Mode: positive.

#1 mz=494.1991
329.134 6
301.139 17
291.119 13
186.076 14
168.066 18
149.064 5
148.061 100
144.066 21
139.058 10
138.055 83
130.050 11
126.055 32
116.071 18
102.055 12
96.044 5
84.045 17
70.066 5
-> [M+H]+ of C19H31N3O12; a weak lead is CC(=O)NC1C(O)OC(CO)C(O)C1OC(C)C(=O)NC(C)C(=O)NC(CCC(=O)O)C(=O)O or something close to it. Elutes at 30 s.
Peak formulas, by exact mass: 329.134: C14H21N2O7+; 301.139: C13H21N2O6+; 291.119: C11H19N2O7+; 186.076: C8H12NO4+; 168.066: C8H10NO3+; 148.061: C5H10NO4+; 144.066: C6H10NO3+; 138.055: C7H8NO2+; 130.050: C5H8NO3+; 126.055: C6H8NO2+; 116.071: C5H10NO2+; 102.055: C4H8NO2+; 96.044: C5H6NO+; 84.045: C4H6NO+; 70.066: C4H8N+
Structure candidates for C19H31N3O12 [M+H]+, most likely first: CC(=O)NC1C(O)OC(CO)C(O)C1OC(C)C(=O)NC(C)C(=O)NC(CCC(=O)O)C(=O)O: 58%; none of these: 42%

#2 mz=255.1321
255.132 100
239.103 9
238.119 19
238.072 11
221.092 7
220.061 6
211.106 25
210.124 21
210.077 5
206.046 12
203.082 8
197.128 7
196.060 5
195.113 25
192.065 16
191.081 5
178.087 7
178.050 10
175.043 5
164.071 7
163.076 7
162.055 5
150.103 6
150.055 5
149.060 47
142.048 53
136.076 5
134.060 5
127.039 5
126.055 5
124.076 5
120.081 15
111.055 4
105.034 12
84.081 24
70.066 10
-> Ion formula probably C10H20N2NaO4+. This spectrum alone may not be enough to confirm it. Elutes at 30 s.
Peak formulas, by exact mass: 255.132: C10H20N2NaO4+ precursor; 211.106: C8H16N2NaO3+ (C2H4O lost); 197.128: C10H17N2O2+ (H3NaO2 lost); 195.113: C10H15N2O2+ (H5NaO2 lost); 178.087: C10H12NO2+ (H8NNaO2 lost); 164.071: C9H10NO2+ (CH10NNaO2 lost); 163.076: C10H11O2+ (H9N2NaO2 lost); 150.055: C8H8NO2+; 149.060: C9H9O2+; 142.048: C4H9NNaO3+; 136.076: C8H10NO+; 134.060: C8H8NO+; 127.039: C6H7O3+; 126.055: C6H8NO2+; 124.076: C7H10NO+; 120.081: C8H10N+; 111.055: C5H7N2O+; 105.034: C7H5O+; 84.081: C5H10N+; 70.066: C4H8N+

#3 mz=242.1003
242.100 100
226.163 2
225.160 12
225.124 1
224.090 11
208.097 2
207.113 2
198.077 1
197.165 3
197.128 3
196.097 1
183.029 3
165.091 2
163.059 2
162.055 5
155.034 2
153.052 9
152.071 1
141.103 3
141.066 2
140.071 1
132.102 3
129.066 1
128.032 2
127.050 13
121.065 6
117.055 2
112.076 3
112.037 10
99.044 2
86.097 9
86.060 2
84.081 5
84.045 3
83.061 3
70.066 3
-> The ion is C9H17NNaO5+. Elutes at 30 s.
Peak formulas, by exact mass: 242.100: C9H17NNaO5+ precursor; 224.090: C9H15NNaO4+ (H2O lost); 155.034: C7H7O4+ (C2H10NNaO lost); 153.052: C6H10NaO3+ (C3H7NO2 lost); 152.071: C8H10NO2+ (CH7NaO3 lost); 140.071: C7H10NO2+; 132.102: C6H14NO2+; 128.032: C3H7NNaO3+; 121.065: C8H9O+; 117.055: C5H9O3+; 112.076: C6H10NO+; 112.037: C3H7NNaO2+; 99.044: C5H7O2+; 86.097: C5H12N+; 86.060: C4H8NO+; 84.081: C5H10N+; 84.045: C4H6NO+; 70.066: C4H8N+

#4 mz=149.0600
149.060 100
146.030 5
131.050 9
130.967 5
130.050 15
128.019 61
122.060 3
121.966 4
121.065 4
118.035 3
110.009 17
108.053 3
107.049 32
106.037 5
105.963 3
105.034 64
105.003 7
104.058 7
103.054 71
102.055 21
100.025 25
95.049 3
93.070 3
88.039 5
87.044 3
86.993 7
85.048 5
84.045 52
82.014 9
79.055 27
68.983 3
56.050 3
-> Likely formula C9H8O2 ([M+H]+, ion C9H9O2+). Elutes at 31 s.
Peak formulas, by exact mass: 149.060: C9H9O2+ precursor; 131.050: C9H7O+ (H2O lost); 121.065: C8H9O+ (CO lost); 107.049: C7H7O+ (C2H2O lost); 105.034: C7H5O+ (C2H4O lost); 103.054: C8H7+ (CH2O2 lost); 95.049: C6H7O+ (C3H2O lost); 93.070: C7H9+ (C2O2 lost); 79.055: C6H7+ (C3H2O2 lost)
Structure candidates, most likely first: O=C(O)CC(O)c1ccccc1 as [M+H-H2O]+: 16%; 3-Isochromanone, O=C1Cc2ccccc2CO1 as [M+H]+: 3%; none of these: 81%

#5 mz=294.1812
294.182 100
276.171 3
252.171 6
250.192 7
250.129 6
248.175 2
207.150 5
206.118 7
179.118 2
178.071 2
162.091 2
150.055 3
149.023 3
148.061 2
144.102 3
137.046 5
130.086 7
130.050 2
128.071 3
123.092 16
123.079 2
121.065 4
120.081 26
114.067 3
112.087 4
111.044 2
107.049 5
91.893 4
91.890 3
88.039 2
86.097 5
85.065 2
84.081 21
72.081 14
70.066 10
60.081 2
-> Ion formula probably C15H24N3O3+. A better scan would help confirm this. Elutes at 31 s.
Peak formulas, by exact mass: 294.182: C15H24N3O3+ precursor; 276.171: C15H22N3O2+ (H2O lost); 252.171: C13H22N3O2+ (C2H2O lost); 250.192: C14H24N3O+ (CO2 lost); 207.150: C12H19N2O+ (C3H5NO2 lost); 206.118: C12H16NO2+ (C3H8N2O lost); 179.118: C10H15N2O+; 162.091: C10H12NO+; 150.055: C8H8NO2+; 149.023: C8H5O3+; 144.102: C7H14NO2+; 130.086: C6H12NO2+; 130.050: C5H8NO3+; 128.071: C6H10NO2+; 123.092: C7H11N2+; 121.065: C8H9O+; 120.081: C8H10N+; 114.067: C4H8N3O+; 112.087: C5H10N3+; 111.044: C6H7O2+; 107.049: C7H7O+; 88.039: C3H6NO2+; 86.097: C5H12N+; 85.065: C5H9O+; 84.081: C5H10N+; 72.081: C4H10N+; 70.066: C4H8N+; 60.081: C3H10N+
Structure candidates for C15H23N3O3 [M+H]+, most likely first: Lysylphenylalanine, NCCCCC(N)C(=O)NC(Cc1ccccc1)C(=O)O: 8%; phenylalanyllysine, NCCCCC(NC(=O)C(N)Cc1ccccc1)C(=O)O: 8%; none of these: 84%

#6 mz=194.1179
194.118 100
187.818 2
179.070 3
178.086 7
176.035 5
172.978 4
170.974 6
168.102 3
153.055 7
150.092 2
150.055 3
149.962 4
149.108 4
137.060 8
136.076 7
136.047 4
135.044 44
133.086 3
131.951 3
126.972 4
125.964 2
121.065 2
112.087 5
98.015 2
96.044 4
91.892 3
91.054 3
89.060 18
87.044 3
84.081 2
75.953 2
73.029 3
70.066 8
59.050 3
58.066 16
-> Ion formula probably C11H16NO2+. Elutes at 32 s.
Peak formulas, by exact mass: 194.118: C11H16NO2+ precursor; 178.086: C10H12NO2+ (CH4 lost); 168.102: C9H14NO2+ (C2H2 lost); 150.092: C9H12NO+ (C2H4O lost); 150.055: C8H8NO2+ (C3H8 lost); 137.060: C8H9O2+ (C3H7N lost); 136.076: C8H10NO+ (C3H6O lost); 135.044: C8H7O2+ (C3H9N lost); 121.065: C8H9O+ (C3H7NO lost); 96.044: C5H6NO+ (C6H10O lost); 91.054: C7H7+; 87.044: C4H7O2+; 84.081: C5H10N+; 73.029: C3H5O2+; 70.066: C4H8N+; 59.050: C3H7O+; 58.066: C3H8N+
Structure candidates for C11H16NO2 [M]+, most likely first: (3-carboxyphenyl)methyl-trimethylazanium, C[N+](C)(C)Cc1cccc(C(=O)O)c1: 35%; (4-carboxyphenyl)methyl-trimethylazanium, C[N+](C)(C)Cc1ccc(C(=O)O)cc1: 5%; none of these: 60%

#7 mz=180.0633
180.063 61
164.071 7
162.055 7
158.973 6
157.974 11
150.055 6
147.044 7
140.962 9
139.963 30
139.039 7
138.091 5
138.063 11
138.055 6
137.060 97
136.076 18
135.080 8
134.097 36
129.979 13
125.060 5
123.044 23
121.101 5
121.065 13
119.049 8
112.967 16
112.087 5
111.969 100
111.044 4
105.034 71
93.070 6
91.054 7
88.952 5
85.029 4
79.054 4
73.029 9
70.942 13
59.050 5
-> The ion is C7H11NNaO3+. This ion alone may not settle the call. Much of the strong signal is not assigned to this ion. Elutes at 32 s.

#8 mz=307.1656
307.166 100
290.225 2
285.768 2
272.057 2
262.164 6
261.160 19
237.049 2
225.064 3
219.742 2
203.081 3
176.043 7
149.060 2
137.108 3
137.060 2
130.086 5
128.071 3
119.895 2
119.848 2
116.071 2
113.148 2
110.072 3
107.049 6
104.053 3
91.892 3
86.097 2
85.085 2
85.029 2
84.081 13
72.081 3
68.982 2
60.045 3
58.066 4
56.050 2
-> Likely formula C16H22N2O4 ([M+H]+, ion C16H23N2O4+). Elutes at 33 s.
Peak formulas, by exact mass: 307.166: C16H23N2O4+ precursor; 261.160: C15H21N2O2+ (CH2O2 lost); 203.081: C11H11N2O2+; 149.060: C9H9O2+; 137.108: C8H13N2+; 137.060: C8H9O2+; 130.086: C6H12NO2+; 128.071: C6H10NO2+; 116.071: C5H10NO2+; 107.049: C7H7O+; 86.097: C5H12N+; 85.029: C4H5O2+; 84.081: C5H10N+; 72.081: C4H10N+; 60.045: C2H6NO+; 58.066: C3H8N+; 56.050: C3H6N+

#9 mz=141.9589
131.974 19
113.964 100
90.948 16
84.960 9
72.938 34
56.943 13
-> Likely inorganic or metal-containing ion. Elutes at 34 s.

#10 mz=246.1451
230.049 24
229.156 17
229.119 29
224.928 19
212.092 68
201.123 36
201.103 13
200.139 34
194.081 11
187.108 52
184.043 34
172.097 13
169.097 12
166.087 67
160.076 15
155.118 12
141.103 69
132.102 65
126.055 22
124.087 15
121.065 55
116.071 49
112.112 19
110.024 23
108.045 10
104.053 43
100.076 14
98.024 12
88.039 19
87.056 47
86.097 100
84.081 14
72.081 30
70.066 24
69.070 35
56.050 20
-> Likely formula C10H19N3O4 ([M+H]+, ion C10H20N3O4+). Class: Carboxylic acids and derivatives. A better scan would help confirm this. Elutes at 34 s.
Peak formulas, by exact mass: 229.119: C10H17N2O4+ (NH3 lost); 201.123: C9H17N2O3+ (CH3NO lost); 200.139: C9H18N3O2+ (CH2O2 lost); 187.108: C8H15N2O3+ (C2H5NO lost); 172.097: C8H14NO3+ (C2H6N2O lost); 169.097: C8H13N2O2+ (C2H7NO2 lost); 166.087: C9H12NO2+ (CH8N2O2 lost); 155.118: C8H15N2O+ (C2H5NO3 lost); 141.103: C7H13N2O+; 132.102: C6H14NO2+; 126.055: C6H8NO2+; 124.087: C6H10N3+; 121.065: C8H9O+; 116.071: C5H10NO2+; 112.112: C7H14N+; 110.024: C5H4NO2+; 108.045: C6H6NO+; 100.076: C5H10NO+; 98.024: C4H4NO2+; 88.039: C3H6NO2+; 87.056: C3H7N2O+; 86.097: C5H12N+; 84.081: C5H10N+; 72.081: C4H10N+; 70.066: C4H8N+; 69.070: C5H9+; 56.050: C3H6N+
Structure candidates for C10H19N3O4 [M+H]+, most likely first: Asparaginyl-Isoleucine, CCC(C)C(NC(=O)C(N)CC(N)=O)C(=O)O: 6%; Asn-Leu, CC(C)CC(NC(=O)C(N)CC(N)=O)C(=O)O: 4%; none of these: 90%

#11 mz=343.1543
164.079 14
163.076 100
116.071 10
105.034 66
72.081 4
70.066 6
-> Likely Di(propylene glycol) dibenzoate, CC(COCC(C)OC(=O)c1ccccc1)OC(=O)c1ccccc1 or a close isomer (C20H22O5, [M+H]+). A better scan would help confirm this. Elutes at 35 s.
Peak formulas, by exact mass: 163.076: C10H11O2+; 105.034: C7H5O+
Structure candidates for C20H22O5 [M+H]+, most likely first: Di(propylene glycol) dibenzoate, CC(COCC(C)OC(=O)c1ccccc1)OC(=O)c1ccccc1: 43%; 2-(2-benzoyloxypropoxy)propyl benzoate, CC(COC(=O)c1ccccc1)OCC(C)OC(=O)c1ccccc1: 14%; 3-(3-benzoyloxypropoxy)propyl benzoate, O=C(OCCCOCCCOC(=O)c1ccccc1)c1ccccc1: 7%; 2-(1-benzoyloxypropan-2-yloxy)propyl benzoate, CC(COC(=O)c1ccccc1)OC(C)COC(=O)c1ccccc1: 4%; none of these: 32%

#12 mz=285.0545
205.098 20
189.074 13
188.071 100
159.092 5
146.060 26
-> [M+H]+ of C11H12N2O5S, probably 3-(1H-indol-3-yl)-2-(sulfoamino)propanoic acid, O=C(O)C(Cc1c[nH]c2ccccc12)NS(=O)(=O)O. Elutes at 36 s.
Peak formulas, by exact mass: 205.098: C11H13N2O2+ (*NC(Cc1c[nH]c2ccccc12)C(=O)O); 188.071: C11H10NO2+ (*C(Cc1c[nH]c2ccccc12)C(=O)O); 159.092: C10H11N2+ tryptophan immonium; 146.060: C9H8NO+
Structure candidates for C11H12N2O5S [M+H]+, most likely first: 3-(1H-indol-3-yl)-2-(sulfoamino)propanoic acid, O=C(O)C(Cc1c[nH]c2ccccc12)NS(=O)(=O)O: 71%; none of these: 29%

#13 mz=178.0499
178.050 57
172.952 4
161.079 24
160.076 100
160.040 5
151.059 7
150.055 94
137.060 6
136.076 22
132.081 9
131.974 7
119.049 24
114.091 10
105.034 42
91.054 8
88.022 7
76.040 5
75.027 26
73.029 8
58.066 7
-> Likely formula C9H7NO3 ([M+H]+, ion C9H8NO3+). Elutes at 37 s.

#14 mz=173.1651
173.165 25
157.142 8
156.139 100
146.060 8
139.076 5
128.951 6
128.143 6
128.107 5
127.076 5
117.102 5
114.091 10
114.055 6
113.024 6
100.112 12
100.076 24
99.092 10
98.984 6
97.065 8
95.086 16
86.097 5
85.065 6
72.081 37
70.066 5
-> Ion formula probably C9H21N2O+. This spectrum alone may not be enough to confirm it. Elutes at 38 s.
Peak formulas, by exact mass: 173.165: C9H21N2O+ precursor; 156.139: C9H18NO+ (NH3 lost); 128.143: C8H18N+ (CH3NO lost); 128.107: C7H14NO+ (C2H7N lost); 117.102: C5H13N2O+ (C4H8 lost); 114.091: C6H12NO+ (C3H9N lost); 100.112: C6H14N+ (C3H7NO lost); 100.076: C5H10NO+ (C4H11N lost); 99.092: C5H11N2+ (C4H10O lost); 95.086: C7H11+ (C2H10N2O lost); 86.097: C5H12N+ (C4H9NO lost); 85.065: C5H9O+ (C4H12N2 lost); 72.081: C4H10N+; 70.066: C4H8N+

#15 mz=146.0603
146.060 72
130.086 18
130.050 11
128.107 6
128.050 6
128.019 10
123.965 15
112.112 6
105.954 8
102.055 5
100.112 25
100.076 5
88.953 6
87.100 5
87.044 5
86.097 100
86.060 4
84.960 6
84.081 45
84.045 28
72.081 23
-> The ion is C9H8NO+. A better scan would help confirm this. Much of the strong signal is not assigned to this ion. Elutes at 39 s.

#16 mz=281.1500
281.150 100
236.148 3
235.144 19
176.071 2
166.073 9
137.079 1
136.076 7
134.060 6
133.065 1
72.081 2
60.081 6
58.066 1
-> Ion formula probably C14H21N2O4+. Class: Carboxylic acids and derivatives. Elutes at 41 s.
Peak formulas, by exact mass: 281.150: C14H21N2O4+ precursor; 235.144: C13H19N2O2+ (CH2O2 lost); 176.071: C10H10NO2+; 136.076: C8H10NO+; 134.060: C8H8NO+; 133.065: C9H9O+; 72.081: C4H10N+; 60.081: C3H10N+; 58.066: C3H8N+
Structure candidates for C14H20N2O4 [M+H]+, most likely first: CCC(C)C(N=Cc1c(CO)cnc(C)c1O)C(=O)O: 16%; Val-Tyr, CC(C)C(N)C(=O)NC(Cc1ccc(O)cc1)C(=O)O: 3%; none of these: 81%

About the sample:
Source: Mus musculus
MS platform: Q Exactive
Sample: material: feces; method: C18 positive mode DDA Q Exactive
Title: Maternal Infant Mouse Antibiotics
MassIVE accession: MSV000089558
